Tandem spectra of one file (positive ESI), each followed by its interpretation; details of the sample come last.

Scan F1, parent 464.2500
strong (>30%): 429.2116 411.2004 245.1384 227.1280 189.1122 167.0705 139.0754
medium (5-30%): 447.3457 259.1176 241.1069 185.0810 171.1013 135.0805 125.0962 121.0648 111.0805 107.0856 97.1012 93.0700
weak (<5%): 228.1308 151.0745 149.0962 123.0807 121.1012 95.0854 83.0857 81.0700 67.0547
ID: Peaks explained: 227.1280 C12H19O4+, 167.0705 C9H11O3+, 139.0754 C8H11O2+. Tentative composition C21H38NO10+. Observed at 3.5 min.

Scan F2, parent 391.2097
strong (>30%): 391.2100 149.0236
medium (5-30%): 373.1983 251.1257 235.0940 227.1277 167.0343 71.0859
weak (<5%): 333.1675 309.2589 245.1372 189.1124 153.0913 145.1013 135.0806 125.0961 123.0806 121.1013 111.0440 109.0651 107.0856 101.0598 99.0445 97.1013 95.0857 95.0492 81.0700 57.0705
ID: Losses from the precursor: H2O to 373.1983. C20H32NaO6+; most likely C20H32O6 as [M+Na]+. No structure assigned. (p = 0.74). Observed at 3.4 min.

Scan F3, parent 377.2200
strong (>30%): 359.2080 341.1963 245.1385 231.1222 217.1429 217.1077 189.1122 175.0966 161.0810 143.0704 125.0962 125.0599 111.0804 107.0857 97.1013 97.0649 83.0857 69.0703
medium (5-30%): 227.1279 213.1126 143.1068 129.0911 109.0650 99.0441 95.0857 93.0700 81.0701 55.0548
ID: Low-mass fragments fit 107.0857 C8H11+, 97.1013 C7H13+, 83.0857 C6H11+. Formula candidates: C17H34N2O5P+ (score 0.46, explains 96%); C19H29N4O4+ (score 0.11, explains 100%). Observed at 3.3 min.

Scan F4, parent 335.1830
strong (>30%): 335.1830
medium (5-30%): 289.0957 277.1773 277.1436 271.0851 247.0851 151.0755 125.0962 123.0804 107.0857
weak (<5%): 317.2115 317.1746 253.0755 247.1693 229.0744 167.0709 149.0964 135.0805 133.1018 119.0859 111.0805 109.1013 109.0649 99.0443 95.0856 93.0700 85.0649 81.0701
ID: C17H28NaO5+; most likely C17H28O5 as [M+Na]+. No structure assigned. Another ion of the same compound would help confirm this. (p = 0.85). Observed at 3.5 min.

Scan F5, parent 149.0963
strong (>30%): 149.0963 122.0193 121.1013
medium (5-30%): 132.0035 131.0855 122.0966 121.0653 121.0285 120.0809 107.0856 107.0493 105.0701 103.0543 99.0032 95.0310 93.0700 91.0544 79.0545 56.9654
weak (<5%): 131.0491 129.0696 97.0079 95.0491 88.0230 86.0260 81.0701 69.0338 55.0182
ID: Losses from the precursor: H2O to 131.0855, C2H4 to 121.0653, C2H2O to 107.0856, C3H6 to 107.0493. Low-mass fragments fit 107.0856 C8H11+, 93.0700 C7H9+, 91.0544 C7H7+. Commonly read as 91.0544 (benzyl or tropylium), though other structures fit. Observed at 3.3 min.

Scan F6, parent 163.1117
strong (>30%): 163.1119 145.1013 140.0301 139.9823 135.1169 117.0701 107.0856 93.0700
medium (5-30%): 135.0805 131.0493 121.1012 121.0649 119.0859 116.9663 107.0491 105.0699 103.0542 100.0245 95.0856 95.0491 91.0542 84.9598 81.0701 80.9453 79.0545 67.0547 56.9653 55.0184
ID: Losses from the precursor: H2O to 145.1013, CO to 135.1169, C3H6 to 121.0649, C2H6O to 117.0701. Ion formula C11H15O+; adduct and structure open. (p = 1.00). Observed at 3.4 min.

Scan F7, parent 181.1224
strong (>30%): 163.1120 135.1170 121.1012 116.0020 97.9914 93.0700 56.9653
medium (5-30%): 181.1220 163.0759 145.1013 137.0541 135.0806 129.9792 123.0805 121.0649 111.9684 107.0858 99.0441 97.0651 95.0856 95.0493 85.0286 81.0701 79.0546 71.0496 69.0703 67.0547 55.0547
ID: Losses from the precursor: H2O to 163.1120, 2 H2O to 145.1013, CH2O2 to 135.1170, C2H6O to 135.0806. Ion formula C11H17O2+; adduct and structure open. (p = 1.00). Observed at 3.4 min.

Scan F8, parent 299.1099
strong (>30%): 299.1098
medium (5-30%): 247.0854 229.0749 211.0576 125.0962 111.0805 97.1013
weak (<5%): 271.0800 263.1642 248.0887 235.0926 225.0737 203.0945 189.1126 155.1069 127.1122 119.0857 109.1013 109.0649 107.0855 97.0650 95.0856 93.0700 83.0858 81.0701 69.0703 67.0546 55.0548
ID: Losses from the precursor: C2H4 to 271.0800. Tentative composition C12H20NaO7+. (p = 0.90). Observed at 3.4 min.

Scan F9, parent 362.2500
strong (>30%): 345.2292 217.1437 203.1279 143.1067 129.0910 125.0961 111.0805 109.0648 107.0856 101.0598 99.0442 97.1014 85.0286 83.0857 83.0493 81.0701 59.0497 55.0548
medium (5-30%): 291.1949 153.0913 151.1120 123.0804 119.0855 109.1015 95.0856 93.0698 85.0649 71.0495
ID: Low-mass fragments fit 85.0286 C4H5O2+, 83.0857 C6H11+, 83.0493 C5H7O+. Observed at 3.3 min.

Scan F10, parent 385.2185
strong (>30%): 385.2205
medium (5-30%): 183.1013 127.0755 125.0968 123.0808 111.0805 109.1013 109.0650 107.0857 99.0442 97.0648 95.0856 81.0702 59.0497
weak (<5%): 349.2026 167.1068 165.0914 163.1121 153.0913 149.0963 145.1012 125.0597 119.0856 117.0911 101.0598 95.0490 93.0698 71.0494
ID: Tentative composition C18H34NaO7+. Another ion of the same compound would help confirm this. (p = 0.66). Observed at 3.3 min.

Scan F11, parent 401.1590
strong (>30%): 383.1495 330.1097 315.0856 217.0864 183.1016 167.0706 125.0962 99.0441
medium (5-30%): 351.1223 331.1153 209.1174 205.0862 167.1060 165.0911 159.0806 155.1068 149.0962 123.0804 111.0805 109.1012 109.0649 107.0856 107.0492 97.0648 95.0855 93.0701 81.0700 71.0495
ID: Losses from the precursor: H2O to 383.1495. Tentative composition C22H25O7+. (p = 0.89). Observed at 3.4 min.

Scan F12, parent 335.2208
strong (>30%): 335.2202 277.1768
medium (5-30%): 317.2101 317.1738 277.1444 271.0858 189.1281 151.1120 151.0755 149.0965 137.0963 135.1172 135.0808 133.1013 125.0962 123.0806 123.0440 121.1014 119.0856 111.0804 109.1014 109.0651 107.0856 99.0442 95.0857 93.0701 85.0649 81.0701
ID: Losses from the precursor: H2O to 317.2101. Ion formula C20H31O4+; adduct and structure open. This scan alone may not settle the call. (p = 0.98). Observed at 3.5 min.

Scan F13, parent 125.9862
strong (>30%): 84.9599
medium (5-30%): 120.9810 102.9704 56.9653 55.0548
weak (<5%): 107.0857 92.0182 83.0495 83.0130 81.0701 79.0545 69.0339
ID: Probably not a sample metabolite as such: calcium adduct ion, CaC3H4NO2+. (p = 0.65). Observed at 3.4 min.

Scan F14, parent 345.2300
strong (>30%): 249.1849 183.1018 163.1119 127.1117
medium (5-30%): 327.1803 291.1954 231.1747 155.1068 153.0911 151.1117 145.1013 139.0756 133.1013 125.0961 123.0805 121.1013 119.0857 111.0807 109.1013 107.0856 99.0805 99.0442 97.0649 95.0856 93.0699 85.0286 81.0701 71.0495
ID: Low-mass fragments fit 107.0856 C8H11+, 95.0856 C7H11+, 93.0699 C7H9+. Observed at 3.5 min.

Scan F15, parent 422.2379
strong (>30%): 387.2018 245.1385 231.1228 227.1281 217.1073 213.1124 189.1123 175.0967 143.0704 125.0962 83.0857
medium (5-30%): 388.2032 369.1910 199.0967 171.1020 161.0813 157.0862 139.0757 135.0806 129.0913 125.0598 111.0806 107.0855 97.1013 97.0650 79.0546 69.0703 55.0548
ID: Losses from the precursor: H2O + NH3 to 387.2018. Fragment formulas: 387.2018 C19H31O8+, 245.1385 C12H21O5+, 231.1228 C11H19O5+, 227.1281 C12H19O4+, 217.1073 C10H17O5+, 213.1124 C11H17O4+. Tentative composition C19H36NO9+. Observed at 3.5 min.

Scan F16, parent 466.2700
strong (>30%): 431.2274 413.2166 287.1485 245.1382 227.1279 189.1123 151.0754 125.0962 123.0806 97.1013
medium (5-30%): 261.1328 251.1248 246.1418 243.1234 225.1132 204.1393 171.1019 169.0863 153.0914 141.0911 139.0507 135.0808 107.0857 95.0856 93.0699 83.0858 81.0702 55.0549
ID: Tentative composition C27H36N3O4+. Another ion of the same compound would help confirm this. (p = 0.54). Observed at 3.4 min.

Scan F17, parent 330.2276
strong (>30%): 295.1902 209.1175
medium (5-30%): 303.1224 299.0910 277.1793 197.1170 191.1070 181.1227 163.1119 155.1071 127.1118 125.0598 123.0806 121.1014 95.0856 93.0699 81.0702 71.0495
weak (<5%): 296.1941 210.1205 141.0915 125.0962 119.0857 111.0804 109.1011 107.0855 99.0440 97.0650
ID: Losses from the precursor: H2O + NH3 to 295.1902. Fragments: 295.1902 C17H27O4+, 277.1793 C17H25O3+, 125.0598 C7H9O2+. C17H32NO5+; most likely C17H28O5 as [M+NH4]+. No structure assigned. Some main peaks are unassigned, so the spectrum may be mixed. Observed at 3.5 min.

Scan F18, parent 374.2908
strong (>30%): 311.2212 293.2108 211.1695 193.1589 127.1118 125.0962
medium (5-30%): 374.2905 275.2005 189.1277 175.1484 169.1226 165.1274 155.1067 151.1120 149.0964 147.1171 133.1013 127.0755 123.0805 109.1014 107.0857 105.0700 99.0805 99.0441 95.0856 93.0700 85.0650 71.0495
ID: Tentative composition C20H40NO5+. This scan alone may not settle the call. (p = 0.70). Observed at 3.4 min.

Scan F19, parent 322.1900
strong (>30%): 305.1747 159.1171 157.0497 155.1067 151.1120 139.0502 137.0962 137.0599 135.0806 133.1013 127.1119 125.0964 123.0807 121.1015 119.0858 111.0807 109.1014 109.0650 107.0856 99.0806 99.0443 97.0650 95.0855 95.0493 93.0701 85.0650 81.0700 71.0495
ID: Low-mass fragments fit 109.0650 C7H9O+, 107.0856 C8H11+, 95.0855 C7H11+. Observed at 3.5 min.

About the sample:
Organism: Homo sapiens
Acquired on: Q Exactive
Material: anal region
Clinical group: healthy
Extract: ethanol-water (9:1)
Method: C18 positive ESI, Q Exactive
Study: Amerindians UrbanizationGradient
MassIVE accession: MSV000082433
